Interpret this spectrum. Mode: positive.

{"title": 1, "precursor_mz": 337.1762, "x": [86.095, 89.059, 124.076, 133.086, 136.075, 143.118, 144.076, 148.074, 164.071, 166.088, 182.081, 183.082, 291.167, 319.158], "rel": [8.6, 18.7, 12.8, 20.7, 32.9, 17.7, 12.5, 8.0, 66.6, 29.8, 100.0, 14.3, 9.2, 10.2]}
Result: C17H25N2O5+; most likely C17H24N2O5 as [M+H]+. No structure assigned. This scan alone may not settle the call. RT = 183 s.
Peak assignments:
  182.081: C9H12NO3+
  164.071: C9H10NO2+
  143.118: C7H15N2O+
  136.075: C8H10NO+
  124.076: C7H10NO+

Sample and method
Source: Homo sapiens
Mass spectrometer: maXis
Study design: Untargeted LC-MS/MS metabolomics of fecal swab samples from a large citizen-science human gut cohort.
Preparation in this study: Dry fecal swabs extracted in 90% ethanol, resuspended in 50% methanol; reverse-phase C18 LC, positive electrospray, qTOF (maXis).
Material: feces
Extract: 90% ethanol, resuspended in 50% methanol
Study: AmericanGut3K dataset
Tags: Fecal
